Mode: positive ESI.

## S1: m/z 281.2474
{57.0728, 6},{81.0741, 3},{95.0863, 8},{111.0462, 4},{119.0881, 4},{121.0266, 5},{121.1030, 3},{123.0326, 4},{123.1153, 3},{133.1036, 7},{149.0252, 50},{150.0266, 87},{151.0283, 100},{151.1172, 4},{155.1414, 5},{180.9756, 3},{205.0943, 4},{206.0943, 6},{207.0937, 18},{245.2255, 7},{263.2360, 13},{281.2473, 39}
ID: Best ion formula, uncertain: C18H33O2+. This ion alone may not settle the call. Some main peaks are unassigned, so the spectrum may be mixed. Elutes at 1.1 min.

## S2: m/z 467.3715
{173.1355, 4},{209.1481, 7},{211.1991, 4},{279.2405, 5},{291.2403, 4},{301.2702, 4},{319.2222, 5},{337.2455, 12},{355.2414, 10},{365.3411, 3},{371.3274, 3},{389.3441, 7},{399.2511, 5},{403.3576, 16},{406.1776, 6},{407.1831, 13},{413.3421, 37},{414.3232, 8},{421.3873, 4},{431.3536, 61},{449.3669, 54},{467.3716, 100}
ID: Best ion formula, uncertain: C28H51O5+. This spectrum alone may not be enough to confirm it. Elutes at 1.2 min.
Peak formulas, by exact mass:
  365.3411 = C24H45O2+
  403.3576 = C27H47O2+ (loss of CH2O2 + H2O)
  413.3421 = C28H45O2+ (loss of 3 H2O)
  431.3536 = C28H47O3+ (loss of 2 H2O)
  467.3716 = precursor

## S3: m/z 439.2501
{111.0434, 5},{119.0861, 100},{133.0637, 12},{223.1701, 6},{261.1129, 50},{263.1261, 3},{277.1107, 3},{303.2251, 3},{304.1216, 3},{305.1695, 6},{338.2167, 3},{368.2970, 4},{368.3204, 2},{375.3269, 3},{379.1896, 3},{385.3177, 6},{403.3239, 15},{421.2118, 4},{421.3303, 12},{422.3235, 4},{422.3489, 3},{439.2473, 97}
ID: Best ion formula, uncertain: C27H35O5+. Elutes at 1.0 min.
Peak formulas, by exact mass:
  111.0434 = C6H7O2+
  119.0861 = C9H11+
  133.0637 = C9H9O+
  223.1701 = C14H23O2+
  261.1129 = C15H17O4+
  439.2473 = precursor

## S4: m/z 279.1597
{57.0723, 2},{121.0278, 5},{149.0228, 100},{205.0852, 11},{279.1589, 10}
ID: Ion C16H23O4+, likely [M+H]+ of C16H22O4; structure open. Likely class: Benzene and substituted derivatives. Elutes at 1.1 min.
Candidates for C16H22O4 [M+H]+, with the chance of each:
  Dibutyl phthalate, CCCCOC(=O)c1ccccc1C(=O)OCCCC (0.33)
  Octyl hydrogen phthalate, CCCCCCCCOC(=O)c1ccccc1C(=O)O (0.08)
  Diisobutyl phthalate, CC(C)COC(=O)c1ccccc1C(=O)OCC(C)C (0.08)
  Butyl isobutyl phthalate, CCCCOC(=O)c1ccccc1C(=O)OCC(C)C (0.06)
  1-O-ethyl 2-O-(2-ethylbutyl) benzene-1,2-dicarboxylate, CCOC(=O)c1ccccc1C(=O)OCC(CC)CC (in silico) (0.03)
  none of these (0.42)
Peak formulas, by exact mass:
  121.0278 = C7H5O2+
  149.0228 = C8H5O3+
  205.0852 = C12H13O3+ (loss of C4H10O)
  279.1589 = precursor

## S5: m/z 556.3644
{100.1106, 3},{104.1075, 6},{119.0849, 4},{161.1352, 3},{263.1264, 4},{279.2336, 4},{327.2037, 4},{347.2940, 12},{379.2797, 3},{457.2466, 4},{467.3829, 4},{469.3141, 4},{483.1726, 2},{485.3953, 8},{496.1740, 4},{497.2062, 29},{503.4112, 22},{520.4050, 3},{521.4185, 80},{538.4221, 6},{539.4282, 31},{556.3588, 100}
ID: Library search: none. Formula: undetermined. Small ions: 119.0849 C9H11+, 104.1075 C5H14NO+. Elutes at 1.1 min.

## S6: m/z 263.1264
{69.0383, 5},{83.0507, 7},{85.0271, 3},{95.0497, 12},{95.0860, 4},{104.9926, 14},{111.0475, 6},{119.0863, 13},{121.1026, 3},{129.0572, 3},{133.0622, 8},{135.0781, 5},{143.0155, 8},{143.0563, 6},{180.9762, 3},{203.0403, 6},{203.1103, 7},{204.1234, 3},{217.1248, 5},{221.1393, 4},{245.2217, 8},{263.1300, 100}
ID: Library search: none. Formula: undetermined. Small ions: 119.0863 C9H11+, 95.0860 C7H11+, 95.0497 C6H7O+. Elutes at 1.1 min.

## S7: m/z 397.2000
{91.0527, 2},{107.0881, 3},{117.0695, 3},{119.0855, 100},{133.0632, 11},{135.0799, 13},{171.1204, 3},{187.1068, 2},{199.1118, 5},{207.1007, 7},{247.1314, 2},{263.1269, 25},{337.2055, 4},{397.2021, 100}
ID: Composition C24H29O5+; not identified further. Elutes at 0.9 min.
Candidates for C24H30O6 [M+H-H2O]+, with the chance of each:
  Dimethyldibenzylidene sorbitol, Cc1ccc(C2OC3COC(c4ccc(C)c(C)c4)OC3C(C(O)CO)O2)cc1C (0.21)
  Cc1ccc(C)c(C2OC3COC(c4cc(C)ccc4C)OC3C(C(O)CO)O2)c1 (0.04)
  none of these (0.75)
Peak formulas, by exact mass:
  119.0855 = C9H11+
  135.0799 = C9H11O+
  199.1118 = C14H15O+
  207.1007 = C12H15O3+
  263.1269 = C15H19O4+
  397.2021 = precursor

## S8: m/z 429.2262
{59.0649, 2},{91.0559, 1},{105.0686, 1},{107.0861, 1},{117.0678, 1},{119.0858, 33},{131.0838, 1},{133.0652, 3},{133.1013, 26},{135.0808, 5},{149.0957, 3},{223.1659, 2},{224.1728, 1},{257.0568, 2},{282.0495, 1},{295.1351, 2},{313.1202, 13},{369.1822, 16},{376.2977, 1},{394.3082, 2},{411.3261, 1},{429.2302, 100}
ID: Ion C25H33O6+, likely [M+H]+ of C25H32O6; structure open. Elutes at 0.9 min.
Candidates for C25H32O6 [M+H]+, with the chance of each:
  Cc1ccc(C2OC3COC(c4ccc(C(C)C)cc4)OC3C(C(O)CO)O2)cc1C (0.12)
  Cc1ccc(C2OCC3OC(c4ccc(C(C)C)cc4)OC(C(O)CO)C3O2)cc1C (0.06)
  none of these (0.82)
Peak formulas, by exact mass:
  119.0858 = C9H11+
  133.0652 = C9H9O+
  133.1013 = C10H13+
  135.0808 = C9H11O+
  149.0957 = C10H13O+
  313.1202 = C22H17O2+
  429.2302 = precursor

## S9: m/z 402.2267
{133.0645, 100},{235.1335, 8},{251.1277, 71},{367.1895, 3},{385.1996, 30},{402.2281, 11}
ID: Best ion formula, uncertain: C23H32NO5+. Elutes at 1.0 min.
Peak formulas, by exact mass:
  133.0645 = C9H9O+
  235.1335 = C14H19O3+
  251.1277 = C14H19O4+
  385.1996 = C23H29O5+ (loss of NH3)
  402.2281 = precursor

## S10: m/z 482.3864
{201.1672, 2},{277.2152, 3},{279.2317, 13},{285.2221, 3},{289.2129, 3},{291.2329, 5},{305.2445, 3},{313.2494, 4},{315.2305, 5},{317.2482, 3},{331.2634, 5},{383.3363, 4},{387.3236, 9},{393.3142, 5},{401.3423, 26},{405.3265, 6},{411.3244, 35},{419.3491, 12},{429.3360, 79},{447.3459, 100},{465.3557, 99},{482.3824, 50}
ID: Ion C28H52NO5+, likely [M+NH4]+ of C28H48O5; structure open. Elutes at 1.0 min.
Peak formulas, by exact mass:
  279.2317 = C18H31O2+
  291.2329 = C19H31O2+
  387.3236 = C26H43O2+ (loss of C2H9NO3)
  393.3142 = C28H41O+ (loss of H11NO4)
  401.3423 = C27H45O2+ (loss of CH7NO3)
  411.3244 = C28H43O2+ (loss of H9NO3)
  419.3491 = C27H47O3+ (loss of CH5NO2)
  429.3360 = C28H45O3+ (loss of 2 H2O + NH3)
  447.3459 = C28H47O4+ (loss of H2O + NH3)
  465.3557 = C28H49O5+ (loss of NH3)
  482.3824 = precursor

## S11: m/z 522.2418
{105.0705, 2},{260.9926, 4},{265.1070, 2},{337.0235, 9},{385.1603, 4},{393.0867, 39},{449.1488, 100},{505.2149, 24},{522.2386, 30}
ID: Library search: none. Ranked ion formulas (unconfirmed): C32H32N3O4+ (91% of fragment height). Mass differences fit NH3 to 505.2149. Elutes at 0.9 min.

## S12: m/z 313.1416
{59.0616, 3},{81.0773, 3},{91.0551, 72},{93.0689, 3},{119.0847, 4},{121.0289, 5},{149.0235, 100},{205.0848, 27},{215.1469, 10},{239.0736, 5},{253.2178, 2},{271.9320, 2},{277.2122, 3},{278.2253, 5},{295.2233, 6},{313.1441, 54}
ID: [M+H]+ of C19H20O4; probably Benzyl butyl phthalate, CCCCOC(=O)c1ccccc1C(=O)OCc1ccccc1 or a near isomer. Likely class: Benzene and substituted derivatives. Elutes at 1.0 min.
Candidates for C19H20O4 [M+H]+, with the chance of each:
  Benzyl butyl phthalate, CCCCOC(=O)c1ccccc1C(=O)OCc1ccccc1 (0.44)
  none of these (0.56)
Peak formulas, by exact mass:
  91.0551 = C7H7+
  121.0289 = C7H5O2+
  149.0235 = C8H5O3+
  205.0848 = C12H13O3+
  313.1441 = precursor

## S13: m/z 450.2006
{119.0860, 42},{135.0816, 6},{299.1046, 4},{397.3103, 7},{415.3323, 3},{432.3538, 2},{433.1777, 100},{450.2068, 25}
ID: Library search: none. Ranked ion formulas (unconfirmed): C22H29FN3O6+ (64% of fragment height). Small ions: 119.0860 C9H11+. Elutes at 1.0 min.

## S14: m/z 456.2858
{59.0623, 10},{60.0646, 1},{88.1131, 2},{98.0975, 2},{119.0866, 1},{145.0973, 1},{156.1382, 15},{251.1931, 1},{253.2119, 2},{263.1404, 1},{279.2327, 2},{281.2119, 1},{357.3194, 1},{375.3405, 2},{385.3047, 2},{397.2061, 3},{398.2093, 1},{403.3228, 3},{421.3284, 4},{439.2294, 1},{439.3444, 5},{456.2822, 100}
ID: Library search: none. Formula: undetermined. Small ions: 98.0975 C6H12N+, 88.1131 C5H14N+. Elutes at 1.2 min.

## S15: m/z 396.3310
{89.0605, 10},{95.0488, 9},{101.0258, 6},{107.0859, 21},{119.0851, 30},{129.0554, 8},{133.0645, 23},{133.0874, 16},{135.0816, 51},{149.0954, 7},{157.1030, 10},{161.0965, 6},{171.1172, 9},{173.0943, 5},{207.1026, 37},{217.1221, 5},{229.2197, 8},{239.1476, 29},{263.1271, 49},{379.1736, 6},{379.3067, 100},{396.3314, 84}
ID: Ion C20H46NO6+, likely [M+NH4]+ of C20H42O6; structure open. Likely class: Organooxygen compounds. Elutes at 1.2 min.
Candidates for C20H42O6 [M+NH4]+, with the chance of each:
  2-[2-[2-[2-(2-decoxyethoxy)ethoxy]ethoxy]ethoxy]ethanol, CCCCCCCCCCOCCOCCOCCOCCOCCO (0.47)
  none of these (0.53)
Peak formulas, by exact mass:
  89.0605 = C4H9O2+
  95.0488 = C6H7O+
  107.0859 = C8H11+
  119.0851 = C9H11+
  129.0554 = C6H9O3+
  133.0645 = C9H9O+
  149.0954 = C10H13O+
  161.0965 = C11H13O+
  171.1172 = C13H15+
  239.1476 = C10H23O6+
  379.3067 = C20H43O6+ (loss of NH3)
  396.3314 = precursor

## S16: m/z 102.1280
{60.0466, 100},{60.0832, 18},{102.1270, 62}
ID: Best ion formula, uncertain: C6H16N+. Elutes at 1.1 min.

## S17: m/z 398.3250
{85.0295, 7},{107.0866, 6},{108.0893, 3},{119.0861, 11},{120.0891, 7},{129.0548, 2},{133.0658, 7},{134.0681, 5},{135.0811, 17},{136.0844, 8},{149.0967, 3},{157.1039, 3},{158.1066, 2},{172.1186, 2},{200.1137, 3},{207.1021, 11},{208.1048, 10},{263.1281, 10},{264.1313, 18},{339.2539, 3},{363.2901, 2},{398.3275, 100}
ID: Best ion formula, uncertain: C23H44NO4+. Elutes at 1.2 min.

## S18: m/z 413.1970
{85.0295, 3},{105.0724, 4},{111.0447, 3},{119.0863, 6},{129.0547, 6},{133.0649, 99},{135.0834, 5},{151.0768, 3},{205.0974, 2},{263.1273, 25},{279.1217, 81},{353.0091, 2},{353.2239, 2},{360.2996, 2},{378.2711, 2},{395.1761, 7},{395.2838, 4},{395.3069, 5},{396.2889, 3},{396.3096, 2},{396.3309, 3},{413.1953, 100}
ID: Ion C24H29O6+, likely [M+H]+ of C24H28O6; structure open. Elutes at 0.9 min.
Peak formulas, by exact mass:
  119.0863 = C9H11+
  129.0547 = C6H9O3+
  133.0649 = C9H9O+
  263.1273 = C15H19O4+
  279.1217 = C15H19O5+
  413.1953 = precursor

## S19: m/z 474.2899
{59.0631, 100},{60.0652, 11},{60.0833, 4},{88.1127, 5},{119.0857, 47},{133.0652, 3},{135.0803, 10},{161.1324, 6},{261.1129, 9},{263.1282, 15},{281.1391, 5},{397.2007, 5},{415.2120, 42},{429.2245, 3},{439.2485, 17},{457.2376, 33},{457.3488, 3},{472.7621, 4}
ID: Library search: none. Formula: undetermined. Small ions: 161.1324 C12H17+, 119.0857 C9H11+, 88.1127 C5H14N+. Elutes at 0.8 min.

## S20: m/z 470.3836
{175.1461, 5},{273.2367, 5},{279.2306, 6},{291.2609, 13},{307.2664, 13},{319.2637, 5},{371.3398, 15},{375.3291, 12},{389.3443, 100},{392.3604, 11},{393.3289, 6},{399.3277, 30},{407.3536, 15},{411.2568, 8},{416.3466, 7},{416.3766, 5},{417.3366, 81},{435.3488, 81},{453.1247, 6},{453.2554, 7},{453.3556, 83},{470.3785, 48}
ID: Ion C27H52NO5+, likely [M+NH4]+ of C27H48O5; structure open. Elutes at 1.2 min.
Peak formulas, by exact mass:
  279.2306 = C18H31O2+
  399.3277 = C27H43O2+ (loss of H9NO3)
  407.3536 = C26H47O3+ (loss of CH5NO2)
  417.3366 = C27H45O3+ (loss of 2 H2O + NH3)
  435.3488 = C27H47O4+ (loss of H2O + NH3)
  453.3556 = C27H49O5+ (loss of NH3)
  470.3785 = precursor

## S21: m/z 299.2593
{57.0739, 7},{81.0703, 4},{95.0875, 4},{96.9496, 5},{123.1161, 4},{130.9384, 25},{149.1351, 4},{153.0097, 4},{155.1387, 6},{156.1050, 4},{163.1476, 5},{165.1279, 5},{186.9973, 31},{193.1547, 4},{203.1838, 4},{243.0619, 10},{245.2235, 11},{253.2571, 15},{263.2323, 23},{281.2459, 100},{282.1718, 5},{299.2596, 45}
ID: Composition C18H35O3+; not identified further. This scan alone may not settle the call. Elutes at 1.1 min.

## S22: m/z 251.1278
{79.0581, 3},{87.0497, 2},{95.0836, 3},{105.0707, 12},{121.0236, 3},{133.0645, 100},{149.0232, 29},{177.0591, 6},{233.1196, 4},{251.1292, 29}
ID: Ion C14H19O4+, likely [M+H]+ of C14H18O4; structure open. Likely class: Benzene and substituted derivatives. Elutes at 0.9 min.
Peak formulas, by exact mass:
  105.0707 = C8H9+
  133.0645 = C9H9O+
  149.0232 = C8H5O3+
  251.1292 = precursor

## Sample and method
Sample metadata: run type: pooled QC
Title: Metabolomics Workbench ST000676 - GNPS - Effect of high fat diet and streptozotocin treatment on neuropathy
